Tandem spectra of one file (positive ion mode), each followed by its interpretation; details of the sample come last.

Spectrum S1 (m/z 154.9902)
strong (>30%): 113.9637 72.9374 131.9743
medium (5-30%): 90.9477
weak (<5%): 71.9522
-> Reads as inorganic or metal-containing ion. Retention 4.8 min.

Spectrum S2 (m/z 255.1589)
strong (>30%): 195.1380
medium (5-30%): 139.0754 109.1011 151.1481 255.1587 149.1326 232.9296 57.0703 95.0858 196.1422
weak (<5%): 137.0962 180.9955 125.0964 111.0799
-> C14H23O4+; most likely C14H22O4 as [M+H]+. No structure assigned. Retention 4.8 min.
Annotated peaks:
- m/z 255.1587 C14H23O4+ (precursor)
- m/z 195.1380 C12H19O2+
- m/z 151.1481 C11H19+
- m/z 149.1326 C11H17+
- m/z 139.0754 C8H11O2+
- m/z 137.0962 C9H13O+
- m/z 125.0964 C8H13O+
- m/z 109.1011 C8H13+
- m/z 95.0858 C7H11+
- m/z 57.0703 C4H9+

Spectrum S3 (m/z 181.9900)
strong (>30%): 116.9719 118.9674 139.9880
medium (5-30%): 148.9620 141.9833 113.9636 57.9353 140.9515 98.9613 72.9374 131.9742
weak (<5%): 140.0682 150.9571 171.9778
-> Reads as inorganic or metal-containing ion. Retention 4.8 min.

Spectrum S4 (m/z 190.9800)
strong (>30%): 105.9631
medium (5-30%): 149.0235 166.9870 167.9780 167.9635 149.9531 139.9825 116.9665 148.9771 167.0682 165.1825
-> Reads as inorganic or metal-containing ion. Retention 4.9 min.

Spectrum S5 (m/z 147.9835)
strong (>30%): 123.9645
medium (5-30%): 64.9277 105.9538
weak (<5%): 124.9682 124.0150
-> Reads as inorganic or metal-containing ion. Retention 5.0 min.

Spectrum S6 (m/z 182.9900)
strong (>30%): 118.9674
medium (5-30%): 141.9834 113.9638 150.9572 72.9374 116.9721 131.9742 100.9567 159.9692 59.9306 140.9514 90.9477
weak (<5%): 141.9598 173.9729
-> Reads as inorganic or metal-containing ion. Retention 5.0 min.

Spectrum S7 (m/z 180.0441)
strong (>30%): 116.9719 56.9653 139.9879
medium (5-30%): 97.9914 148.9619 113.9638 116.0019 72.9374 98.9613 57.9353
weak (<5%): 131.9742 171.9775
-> Reads as inorganic or metal-containing ion. Retention 5.0 min.

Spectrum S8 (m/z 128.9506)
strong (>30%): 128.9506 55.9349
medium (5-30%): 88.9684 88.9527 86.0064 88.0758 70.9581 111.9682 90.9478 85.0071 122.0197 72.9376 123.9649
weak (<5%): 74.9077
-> Reads as inorganic or metal-containing ion. Retention 5.0 min.

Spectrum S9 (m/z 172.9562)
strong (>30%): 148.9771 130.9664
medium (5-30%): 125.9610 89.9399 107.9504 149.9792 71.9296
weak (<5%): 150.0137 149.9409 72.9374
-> Reads as inorganic or metal-containing ion. Retention 5.0 min.

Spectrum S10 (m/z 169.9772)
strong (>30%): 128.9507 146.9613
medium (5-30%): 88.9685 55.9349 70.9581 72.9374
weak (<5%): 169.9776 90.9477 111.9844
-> Reads as inorganic or metal-containing ion. Retention 5.1 min.

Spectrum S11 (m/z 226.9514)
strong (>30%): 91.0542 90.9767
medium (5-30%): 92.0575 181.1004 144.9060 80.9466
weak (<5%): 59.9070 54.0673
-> Likely salt cluster ion: C3HO4F3Na3+. A better scan would help confirm this. Retention 5.1 min.

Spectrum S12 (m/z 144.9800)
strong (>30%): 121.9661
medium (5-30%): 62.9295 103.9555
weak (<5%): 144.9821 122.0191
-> Reads as inorganic or metal-containing ion. A better scan would help confirm this. Retention 5.1 min.

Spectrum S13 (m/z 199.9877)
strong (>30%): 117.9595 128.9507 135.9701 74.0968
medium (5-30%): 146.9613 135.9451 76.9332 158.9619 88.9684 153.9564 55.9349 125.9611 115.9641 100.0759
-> Reads as inorganic or metal-containing ion. Retention 5.1 min.

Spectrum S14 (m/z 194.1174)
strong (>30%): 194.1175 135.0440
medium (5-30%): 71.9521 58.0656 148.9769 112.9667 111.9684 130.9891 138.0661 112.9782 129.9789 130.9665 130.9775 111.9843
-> C11H16NO2+; most likely C11H16NO2 as [M]+. No structure assigned. Retention 5.2 min.

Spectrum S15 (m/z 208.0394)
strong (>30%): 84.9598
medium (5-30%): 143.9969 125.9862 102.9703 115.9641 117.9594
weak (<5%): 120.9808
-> Likely calcium adduct ion: CaC7H10N3O2+. Retention 5.2 min.

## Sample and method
Acquired on: Q Exactive
Run type: blank
Title: ONR Primary - Rat - fecal
